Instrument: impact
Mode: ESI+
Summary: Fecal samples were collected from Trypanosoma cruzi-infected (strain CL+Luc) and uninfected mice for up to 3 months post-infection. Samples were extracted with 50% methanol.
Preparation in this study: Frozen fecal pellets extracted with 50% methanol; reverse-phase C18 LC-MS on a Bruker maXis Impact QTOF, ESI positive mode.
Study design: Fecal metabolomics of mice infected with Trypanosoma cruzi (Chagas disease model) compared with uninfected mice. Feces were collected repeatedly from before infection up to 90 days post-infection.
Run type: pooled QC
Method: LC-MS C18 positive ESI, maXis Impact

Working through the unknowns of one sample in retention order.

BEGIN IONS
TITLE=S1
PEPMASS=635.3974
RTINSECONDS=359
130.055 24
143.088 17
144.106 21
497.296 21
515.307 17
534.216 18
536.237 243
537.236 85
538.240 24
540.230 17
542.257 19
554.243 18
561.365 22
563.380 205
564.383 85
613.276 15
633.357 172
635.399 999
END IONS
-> Best ion formula, uncertain: C30H60NaO12+. Another ion of the same compound would help confirm this.

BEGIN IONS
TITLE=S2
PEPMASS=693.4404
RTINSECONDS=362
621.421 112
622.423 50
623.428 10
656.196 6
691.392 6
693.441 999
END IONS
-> Ion C33H66NaO13+, likely [M+Na]+ of C33H66O13; structure open. Another ion of the same compound would help confirm this.

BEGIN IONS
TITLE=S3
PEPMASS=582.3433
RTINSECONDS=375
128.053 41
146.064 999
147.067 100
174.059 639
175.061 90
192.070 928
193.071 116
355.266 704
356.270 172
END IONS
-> Ion formula C34H48NO7+; adduct and structure open. A better scan would help confirm this. Some main peaks are unassigned, so the spectrum may be mixed.

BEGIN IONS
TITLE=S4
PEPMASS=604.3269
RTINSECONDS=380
214.052 999 C12H8NO3+
215.056 148
413.269 371
414.272 94
431.278 64
561.347 45
604.326 778 precursor
END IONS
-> Best ion formula, uncertain: C34H47NNaO7+.
Chance of each structure for C34H47NO7 [M+Na]+: 23% CC(CCC(=O)O)C1CCC2C3C(O)CC4CC(OC(=O)CC5C(=O)Nc6ccccc65)CCC4(C)C3CC(O)C12C (in silico) | 77% none of these

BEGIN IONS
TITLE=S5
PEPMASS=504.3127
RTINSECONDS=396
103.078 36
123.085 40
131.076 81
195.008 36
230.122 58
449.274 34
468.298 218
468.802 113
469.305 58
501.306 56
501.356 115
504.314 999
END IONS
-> Best ion formula, uncertain: C25H47NO7P+. May be an in-source fragment.

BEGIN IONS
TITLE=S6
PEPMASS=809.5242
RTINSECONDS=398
131.075 12
737.502 38 C36H74NaO13+
738.504 16
809.525 999 precursor
END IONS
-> Ion C39H78NaO15+, likely [M+Na]+ of C39H78O15; structure open. Another ion of the same compound would help confirm this.

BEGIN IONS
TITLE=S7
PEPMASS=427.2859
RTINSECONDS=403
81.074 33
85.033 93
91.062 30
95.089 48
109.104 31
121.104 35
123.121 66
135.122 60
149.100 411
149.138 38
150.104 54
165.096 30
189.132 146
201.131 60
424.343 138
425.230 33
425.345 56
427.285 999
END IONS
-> Best ion formula, uncertain: C25H40NaO4+. Another ion of the same compound would help confirm this.

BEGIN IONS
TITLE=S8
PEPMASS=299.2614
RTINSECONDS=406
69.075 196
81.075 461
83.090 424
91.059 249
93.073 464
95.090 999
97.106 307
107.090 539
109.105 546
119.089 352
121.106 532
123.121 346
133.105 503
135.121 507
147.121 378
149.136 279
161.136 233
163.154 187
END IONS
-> Ion formula C18H35O3+; adduct and structure open. A better scan would help confirm this. Some main peaks are unassigned, so the spectrum may be mixed.

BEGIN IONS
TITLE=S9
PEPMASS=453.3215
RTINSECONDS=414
109.105 33
115.041 163 C5H7O3+
137.065 64
177.096 41
355.218 34
361.270 66 C21H38NaO3+
453.321 999 precursor
END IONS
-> Ion C24H46NaO6+, likely [M+Na]+ of C24H46O6; structure open. A better scan would help confirm this.

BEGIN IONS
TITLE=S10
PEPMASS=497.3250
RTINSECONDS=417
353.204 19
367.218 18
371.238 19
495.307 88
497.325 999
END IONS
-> Best ion formula, uncertain: C29H46NaO5+. A better scan would help confirm this.

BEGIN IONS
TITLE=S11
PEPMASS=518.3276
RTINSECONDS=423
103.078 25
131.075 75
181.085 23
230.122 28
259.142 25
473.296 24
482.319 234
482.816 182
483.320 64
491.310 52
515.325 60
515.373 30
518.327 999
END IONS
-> Best ion formula, uncertain: C26H49NO7P+. A better scan would help confirm this.

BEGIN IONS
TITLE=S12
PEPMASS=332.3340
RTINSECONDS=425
91.059 888
92.061 44
240.272 999 C16H34N+
241.274 96
332.334 998 precursor
END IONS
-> [M]+ of C23H42N; probably Benzyl-dimethyl-tetradecylammonium, CCCCCCCCCCCCCC[N+](C)(C)Cc1ccccc1 or a near isomer. Likely class: Benzene and substituted derivatives. A better scan would help confirm this.
Chance of each structure for C23H42N [M]+: 87% Benzyl-dimethyl-tetradecylammonium, CCCCCCCCCCCCCC[N+](C)(C)Cc1ccccc1 | 13% none of these

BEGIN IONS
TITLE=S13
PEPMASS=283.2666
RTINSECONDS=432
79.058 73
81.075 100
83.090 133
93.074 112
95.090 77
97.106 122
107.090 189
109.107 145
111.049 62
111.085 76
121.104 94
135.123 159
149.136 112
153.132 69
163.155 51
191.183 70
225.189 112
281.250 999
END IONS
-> Best ion formula, uncertain: C18H35O2+. Some main peaks are unassigned, so the spectrum may be mixed.

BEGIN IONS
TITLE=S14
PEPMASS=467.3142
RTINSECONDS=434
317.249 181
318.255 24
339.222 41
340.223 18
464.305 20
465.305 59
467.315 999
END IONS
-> Best ion formula, uncertain: C28H44NaO4+. A better scan would help confirm this.

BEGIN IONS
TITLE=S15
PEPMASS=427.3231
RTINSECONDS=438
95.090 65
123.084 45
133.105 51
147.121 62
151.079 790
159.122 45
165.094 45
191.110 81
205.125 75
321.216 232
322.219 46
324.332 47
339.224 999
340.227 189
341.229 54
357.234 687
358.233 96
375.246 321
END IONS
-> Best ion formula, uncertain: C28H43O3+. Some main peaks are unassigned, so the spectrum may be mixed.

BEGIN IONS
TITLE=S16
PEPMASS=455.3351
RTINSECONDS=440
107.090 81
115.041 183 C5H7O3+
133.102 60 C10H13+
135.124 45
455.336 999 precursor
END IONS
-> Best ion formula, uncertain: C24H48NaO6+. A better scan would help confirm this.

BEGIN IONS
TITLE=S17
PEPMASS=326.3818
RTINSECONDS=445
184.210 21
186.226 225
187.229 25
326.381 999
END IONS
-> Best ion formula, uncertain: C22H48N+. A better scan would help confirm this.

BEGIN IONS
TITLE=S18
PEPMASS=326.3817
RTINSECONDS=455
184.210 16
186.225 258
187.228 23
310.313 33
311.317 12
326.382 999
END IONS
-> Best ion formula, uncertain: C22H48N+.

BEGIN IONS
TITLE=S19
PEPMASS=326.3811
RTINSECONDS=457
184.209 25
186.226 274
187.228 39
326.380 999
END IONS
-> Ion formula C22H48N+; adduct and structure open. A better scan would help confirm this.

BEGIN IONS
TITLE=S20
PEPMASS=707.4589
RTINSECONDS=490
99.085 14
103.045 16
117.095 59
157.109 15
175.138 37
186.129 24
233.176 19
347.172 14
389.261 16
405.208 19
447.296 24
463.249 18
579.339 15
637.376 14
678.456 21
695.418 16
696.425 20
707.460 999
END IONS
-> Best ion formula, uncertain: C34H68NaO13+. A better scan would help confirm this.

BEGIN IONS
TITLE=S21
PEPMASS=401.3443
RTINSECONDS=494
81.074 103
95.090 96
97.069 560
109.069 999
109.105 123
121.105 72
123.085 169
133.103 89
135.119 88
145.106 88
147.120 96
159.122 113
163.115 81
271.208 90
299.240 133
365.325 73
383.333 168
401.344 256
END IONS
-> Ion C27H45O2+, likely [M+H]+ of C27H44O2; structure open. Some main peaks are unassigned, so the spectrum may be mixed.

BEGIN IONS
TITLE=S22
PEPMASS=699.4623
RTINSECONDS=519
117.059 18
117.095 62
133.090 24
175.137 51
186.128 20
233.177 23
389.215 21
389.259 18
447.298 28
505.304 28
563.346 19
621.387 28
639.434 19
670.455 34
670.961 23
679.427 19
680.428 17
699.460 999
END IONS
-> No formula scored well. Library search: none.

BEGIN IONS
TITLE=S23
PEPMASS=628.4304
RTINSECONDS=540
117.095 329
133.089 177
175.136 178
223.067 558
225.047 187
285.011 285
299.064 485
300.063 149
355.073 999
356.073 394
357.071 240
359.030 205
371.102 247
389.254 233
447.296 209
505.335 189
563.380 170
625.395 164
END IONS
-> Reads as siloxane background ion.

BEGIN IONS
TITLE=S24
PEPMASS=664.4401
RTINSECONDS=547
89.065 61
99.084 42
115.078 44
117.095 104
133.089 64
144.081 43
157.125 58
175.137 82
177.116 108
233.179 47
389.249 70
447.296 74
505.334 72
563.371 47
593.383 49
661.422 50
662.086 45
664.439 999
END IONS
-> Best ion formula, uncertain: C30H66NO12S+. The call may need more than this one scan.

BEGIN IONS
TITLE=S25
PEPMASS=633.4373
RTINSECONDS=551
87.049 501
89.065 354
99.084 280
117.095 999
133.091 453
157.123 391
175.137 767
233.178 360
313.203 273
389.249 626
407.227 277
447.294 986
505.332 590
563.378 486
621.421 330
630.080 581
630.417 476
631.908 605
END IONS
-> No formula scored well. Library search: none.
